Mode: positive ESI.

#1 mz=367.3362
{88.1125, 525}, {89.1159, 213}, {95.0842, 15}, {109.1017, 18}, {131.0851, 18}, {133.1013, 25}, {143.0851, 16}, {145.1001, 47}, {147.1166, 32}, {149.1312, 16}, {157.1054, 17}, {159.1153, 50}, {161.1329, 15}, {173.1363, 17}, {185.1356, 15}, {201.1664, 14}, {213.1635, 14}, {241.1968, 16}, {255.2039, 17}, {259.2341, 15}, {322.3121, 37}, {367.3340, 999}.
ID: Small ions: 147.1166 C11H15+, 88.1125 C5H14N+. No confident formula. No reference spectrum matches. RT = 8.8 min

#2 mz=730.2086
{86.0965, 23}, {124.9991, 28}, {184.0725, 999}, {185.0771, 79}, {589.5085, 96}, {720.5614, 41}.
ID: Candidate ion formulas, none certain: C36H37NNaO14+, score 0.19. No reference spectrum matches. RT = 6.2 min

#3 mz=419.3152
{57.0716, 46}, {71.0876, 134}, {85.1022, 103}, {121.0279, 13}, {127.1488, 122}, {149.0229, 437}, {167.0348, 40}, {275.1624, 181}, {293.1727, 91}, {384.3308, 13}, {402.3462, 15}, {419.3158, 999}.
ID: [M+H]+ of C26H42O4; probably Diisononyl phthalate, CC(C)CCCCCCOC(=O)c1ccccc1C(=O)OCCCCCCC(C)C or a near isomer. Class: Benzene and substituted derivatives. (p = 0.76). RT = 4.7 min.
Peak assignments: 85.1022 = C6H13+; 127.1488 = C9H19+; 149.0229 = C8H5O3+; 167.0348 = C8H7O4+; 275.1624 = C17H23O3+; 293.1727 = C17H25O4+; 419.3158 = C26H43O4+ precursor
Possible structures for C26H42O4 [M+H]+ (probability): 0.76 Diisononyl phthalate, CC(C)CCCCCCOC(=O)c1ccccc1C(=O)OCCCCCCC(C)C; 0.08 Bis(3,5,5-trimethylhexyl) phthalate, CC(CCOC(=O)c1ccccc1C(=O)OCCC(C)CC(C)(C)C)CC(C)(C)C; 0.16 none of these

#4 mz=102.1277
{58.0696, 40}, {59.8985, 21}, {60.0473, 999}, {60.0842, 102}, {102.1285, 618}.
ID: Tentative composition C6H16N+. RT = 6.9 min

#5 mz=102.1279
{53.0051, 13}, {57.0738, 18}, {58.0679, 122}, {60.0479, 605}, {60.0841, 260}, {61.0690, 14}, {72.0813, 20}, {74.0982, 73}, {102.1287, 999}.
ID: Tentative composition C6H16N+. May be an in-source fragment. RT = 11.3 min

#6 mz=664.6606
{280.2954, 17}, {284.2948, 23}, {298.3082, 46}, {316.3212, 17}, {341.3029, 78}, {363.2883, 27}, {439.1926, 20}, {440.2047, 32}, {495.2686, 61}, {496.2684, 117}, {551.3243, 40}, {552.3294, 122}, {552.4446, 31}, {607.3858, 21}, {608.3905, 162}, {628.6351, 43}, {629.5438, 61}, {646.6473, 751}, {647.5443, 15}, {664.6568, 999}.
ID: A weak lead: Cer 43:1;O2, C43H85NO3, [M+H]+. (p = 0.58). RT = 8.8 min.
Peak assignments: 298.3082 = C19H40NO+; 341.3029 = C21H41O3+; 628.6351 = C43H82NO+ (2 H2O lost); 646.6473 = C43H84NO2+ (H2O lost); 664.6568 = C43H86NO3+ precursor

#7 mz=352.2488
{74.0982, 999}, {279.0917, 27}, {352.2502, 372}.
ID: Composition C20H34NO4+; not identified further. A better scan would help confirm this. RT = 11.2 min

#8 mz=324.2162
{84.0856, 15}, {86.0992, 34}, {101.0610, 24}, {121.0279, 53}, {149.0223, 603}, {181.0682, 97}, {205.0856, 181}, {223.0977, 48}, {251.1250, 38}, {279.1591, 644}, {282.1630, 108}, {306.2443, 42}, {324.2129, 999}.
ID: Neutral losses: C2H7N to 279.1591. Candidate ion formulas, none certain: C18H30NO4+, score 0.70. If right, neutral C18H29NO4, [M+H]+. If C18H30NO4+: main product ions: 279.1591 C16H23O4+, 223.0977 C12H15O4+, 149.0223 C8H5O3+, 121.0279 C7H5O2+. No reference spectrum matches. RT = 11.5 min

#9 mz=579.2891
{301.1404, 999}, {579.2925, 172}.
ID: Tentative composition C32H44NaO8+. A better scan would help confirm this. (p = 0.79). RT = 11.5 min.
Peak assignments: 301.1404 = C16H22NaO4+; 579.2925 = C32H44NaO8+ precursor

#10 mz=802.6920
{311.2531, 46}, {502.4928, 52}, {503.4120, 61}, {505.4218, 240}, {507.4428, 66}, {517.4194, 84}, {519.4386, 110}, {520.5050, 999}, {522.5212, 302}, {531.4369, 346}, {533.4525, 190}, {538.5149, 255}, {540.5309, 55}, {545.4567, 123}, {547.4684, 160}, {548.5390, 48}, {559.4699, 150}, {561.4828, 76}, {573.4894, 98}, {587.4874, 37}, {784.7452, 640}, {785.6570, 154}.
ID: Tentative composition C50H92NO6+. (p = 0.66). RT = 9.5 min.
Peak assignments: 503.4120 = C32H55O4+; 505.4218 = C32H57O4+; 507.4428 = C32H59O4+; 519.4386 = C33H59O4+; 520.5050 = C34H66NO2+; 522.5212 = C34H68NO2+; 531.4369 = C34H59O4+; 533.4525 = C34H61O4+; 538.5149 = C34H68NO3+; 540.5309 = C34H70NO3+; 545.4567 = C35H61O4+; 547.4684 = C35H63O4+; 548.5390 = C36H70NO2+; 559.4699 = C36H63O4+; 573.4894 = C37H65O4+

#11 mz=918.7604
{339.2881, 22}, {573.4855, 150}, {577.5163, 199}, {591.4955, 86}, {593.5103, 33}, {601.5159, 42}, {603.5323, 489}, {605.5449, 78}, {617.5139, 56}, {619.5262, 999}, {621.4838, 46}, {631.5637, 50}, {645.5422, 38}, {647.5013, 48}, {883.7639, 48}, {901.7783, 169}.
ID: C59H100NO6+; most likely C59H96O6 as [M+NH4]+. No structure assigned. Class: Glycerolipids. (p = 0.87). RT = 9.8 min.
Peak assignments: 573.4855 = C37H65O4+; 577.5163 = C37H69O4+; 591.4955 = C37H67O5+; 601.5159 = C39H69O4+; 603.5323 = C39H71O4+; 617.5139 = C39H69O5+; 619.5262 = C39H71O5+; 621.4838 = C41H65O4+; 631.5637 = C41H75O4+; 647.5013 = C43H67O4+

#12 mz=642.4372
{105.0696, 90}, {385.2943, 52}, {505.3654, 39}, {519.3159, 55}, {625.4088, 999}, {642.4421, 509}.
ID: Neutral losses: NH3 to 625.4088. Small ions: 105.0696 C8H9+. No confident formula. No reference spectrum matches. RT = 5.0 min

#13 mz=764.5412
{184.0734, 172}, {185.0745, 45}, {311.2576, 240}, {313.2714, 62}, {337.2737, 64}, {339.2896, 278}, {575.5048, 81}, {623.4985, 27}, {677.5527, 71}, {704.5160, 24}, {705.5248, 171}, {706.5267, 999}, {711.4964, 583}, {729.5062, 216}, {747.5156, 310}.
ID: Tentative composition C40H79NO10P+. Class: Glycerophospholipids. (p = 0.85). RT = 5.3 min.
Peak assignments: 184.0734 = C5H15NO4P+; 311.2576 = C19H35O3+; 313.2714 = C19H37O3+; 337.2737 = C21H37O3+; 339.2896 = C21H39O3+; 575.5048 = C37H67O4+; 711.4964 = C40H72O8P+ (2 H2O + NH3 lost); 729.5062 = C40H74O9P+ (H2O + NH3 lost); 747.5156 = C40H76O10P+ (NH3 lost)

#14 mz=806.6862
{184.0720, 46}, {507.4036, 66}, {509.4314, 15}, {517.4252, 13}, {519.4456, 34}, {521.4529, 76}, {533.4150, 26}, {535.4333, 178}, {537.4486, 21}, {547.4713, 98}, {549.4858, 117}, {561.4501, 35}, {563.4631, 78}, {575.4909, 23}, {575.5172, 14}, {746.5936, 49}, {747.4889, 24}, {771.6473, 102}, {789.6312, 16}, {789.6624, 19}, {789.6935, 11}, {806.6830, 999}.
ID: Tentative composition C49H92NO7+. RT = 8.6 min.
Peak assignments: 184.0720 = C9H12O4+•; 507.4036 = C31H55O5+; 517.4252 = C33H57O4+; 521.4529 = C33H61O4+; 535.4333 = C33H59O5+; 537.4486 = C33H61O5+; 547.4713 = C35H63O4+; 549.4858 = C35H65O4+; 561.4501 = C35H61O5+; 563.4631 = C35H63O5+; 771.6473 = C49H87O6+ (H2O + NH3 lost); 789.6624 = C49H89O7+ (NH3 lost); 806.6830 = C49H92NO7+ precursor

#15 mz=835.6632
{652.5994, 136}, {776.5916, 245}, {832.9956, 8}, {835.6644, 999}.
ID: Likely the lipid SM 42:2;O2 (C47H93N2O6P, [M+Na]+). (p = 0.81). RT = 7.7 min.
Peak assignments: 776.5916 = C44H84NNaO6P+ (C3H9N lost); 835.6644 = C47H93N2NaO6P+ precursor

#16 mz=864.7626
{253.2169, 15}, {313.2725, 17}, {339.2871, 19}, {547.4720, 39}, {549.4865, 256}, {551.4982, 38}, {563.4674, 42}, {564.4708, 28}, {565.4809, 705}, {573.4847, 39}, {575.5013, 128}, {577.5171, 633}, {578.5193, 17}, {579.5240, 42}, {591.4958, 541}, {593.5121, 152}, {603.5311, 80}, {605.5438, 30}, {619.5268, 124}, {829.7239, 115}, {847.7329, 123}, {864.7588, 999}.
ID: Tentative composition C53H102NO7+. RT = 9.4 min.
Peak assignments: 547.4720 = C35H63O4+; 549.4865 = C35H65O4+; 563.4674 = C35H63O5+; 565.4809 = C35H65O5+; 575.5013 = C37H67O4+; 577.5171 = C37H69O4+; 591.4958 = C37H67O5+; 593.5121 = C37H69O5+; 603.5311 = C39H71O4+; 619.5268 = C39H71O5+; 829.7239 = C53H97O6+ (H2O + NH3 lost); 847.7329 = C53H99O7+ (NH3 lost); 864.7588 = C53H102NO7+ precursor

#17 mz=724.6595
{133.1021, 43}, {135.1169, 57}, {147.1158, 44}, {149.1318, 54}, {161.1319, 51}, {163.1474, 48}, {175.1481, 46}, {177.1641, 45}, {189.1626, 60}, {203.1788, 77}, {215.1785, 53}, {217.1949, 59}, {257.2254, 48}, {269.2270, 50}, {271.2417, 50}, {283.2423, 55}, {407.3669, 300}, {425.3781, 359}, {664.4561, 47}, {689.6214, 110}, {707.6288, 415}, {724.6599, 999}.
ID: C48H86NO3+; most likely C48H82O3 as [M+NH4]+. No structure assigned. (p = 0.82). RT = 9.2 min.
Peak assignments: 133.1021 = C10H13+; 135.1169 = C10H15+; 147.1158 = C11H15+; 149.1318 = C11H17+; 161.1319 = C12H17+; 163.1474 = C12H19+; 175.1481 = C13H19+; 177.1641 = C13H21+; 189.1626 = C14H21+; 203.1788 = C15H23+; 215.1785 = C16H23+; 217.1949 = C16H25+; 257.2254 = C19H29+; 269.2270 = C20H29+; 271.2417 = C20H31+; 283.2423 = C21H31+; 407.3669 = C30H47+; 425.3781 = C30H49O+; 689.6214 = C48H81O2+ (H2O + NH3 lost); 707.6288 = C48H83O3+ (NH3 lost); 724.6599 = C48H86NO3+ precursor

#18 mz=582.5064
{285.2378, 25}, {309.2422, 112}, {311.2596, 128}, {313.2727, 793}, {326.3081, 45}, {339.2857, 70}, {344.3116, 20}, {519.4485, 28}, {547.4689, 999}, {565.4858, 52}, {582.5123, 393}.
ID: Tentative composition C35H68NO5+. RT = 7.4 min.
Peak assignments: 309.2422 = C19H33O3+; 313.2727 = C19H37O3+; 547.4689 = C35H63O4+ (H2O + NH3 lost); 565.4858 = C35H65O5+ (NH3 lost); 582.5123 = C35H68NO5+ precursor

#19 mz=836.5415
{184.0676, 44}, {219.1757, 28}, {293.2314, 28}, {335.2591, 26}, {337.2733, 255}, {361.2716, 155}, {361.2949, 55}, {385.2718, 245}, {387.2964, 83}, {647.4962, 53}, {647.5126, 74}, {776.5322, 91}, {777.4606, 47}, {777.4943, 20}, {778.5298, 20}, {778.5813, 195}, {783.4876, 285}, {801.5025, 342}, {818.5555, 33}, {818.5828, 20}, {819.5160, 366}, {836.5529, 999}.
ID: Tentative composition C46H79NO10P+. Class: Glycerophospholipids. A better scan would help confirm this. (p = 0.87). RT = 5.0 min.
Peak assignments: 293.2314 = C15H33O5+; 335.2591 = C21H35O3+; 337.2733 = C21H37O3+; 361.2716 = C23H37O3+; 361.2949 = C20H41O5+; 801.5025 = C46H74O9P+ (H2O + NH3 lost); 819.5160 = C46H76O10P+ (NH3 lost)

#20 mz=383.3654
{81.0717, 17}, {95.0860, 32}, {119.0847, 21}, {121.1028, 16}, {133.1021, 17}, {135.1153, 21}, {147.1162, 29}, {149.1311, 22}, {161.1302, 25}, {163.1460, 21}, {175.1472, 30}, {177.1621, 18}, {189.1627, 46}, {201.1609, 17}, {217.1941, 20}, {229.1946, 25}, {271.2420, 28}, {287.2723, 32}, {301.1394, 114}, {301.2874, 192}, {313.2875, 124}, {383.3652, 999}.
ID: Tentative composition C28H47+. A better scan would help confirm this. (p = 0.84). RT = 11.2 min.
Peak assignments: 95.0860 = C7H11+; 119.0847 = C9H11+; 133.1021 = C10H13+; 147.1162 = C11H15+; 175.1472 = C13H19+; 189.1627 = C14H21+; 217.1941 = C16H25+; 229.1946 = C17H25+; 271.2420 = C20H31+; 287.2723 = C21H35+ (C7H12 lost); 301.2874 = C22H37+ (C6H10 lost); 313.2875 = C23H37+ (C5H10 lost); 383.3652 = C28H47+ precursor
Possible structures (probability): 0.09 Campesterol, CC(C)C(C)CCC(C)C1CCC2C3CC=C4CC(O)CCC4(C)C3CCC12C as [M+H-H2O]+; 0.05 C=C1CCC2(C)C(=CCC3C2CCC2(C)C(C(C)CCCC(C)C)CCC32)C1 as [M+H]+; 0.03 6alpha-hydroxycampestanol, CC(C)C(C)CCC(C)C1CCC2C3CC(O)C4CC(O)CCC4(C)C3CCC12C as [M+H-2H2O]+; 0.83 none of these

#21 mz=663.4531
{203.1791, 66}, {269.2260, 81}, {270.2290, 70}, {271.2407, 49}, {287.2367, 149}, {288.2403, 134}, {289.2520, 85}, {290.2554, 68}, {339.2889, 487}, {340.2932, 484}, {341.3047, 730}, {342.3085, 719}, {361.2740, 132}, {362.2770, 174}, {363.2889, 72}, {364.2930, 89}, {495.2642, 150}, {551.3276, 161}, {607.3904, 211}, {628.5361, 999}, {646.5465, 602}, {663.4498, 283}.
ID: Tentative composition C42H64O4P+. Some main peaks are unassigned, so the spectrum may be mixed. RT = 8.0 min

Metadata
Species: Homo sapiens
Material: cells
Dose: 200 uM
Medium: delipidated serum DMEM
Strain: HuH-7_Lok
Treatment: BSA-oleic acid
Time: 24 hours
Genotype: scrambled control
Method: positive mode QTOF
Data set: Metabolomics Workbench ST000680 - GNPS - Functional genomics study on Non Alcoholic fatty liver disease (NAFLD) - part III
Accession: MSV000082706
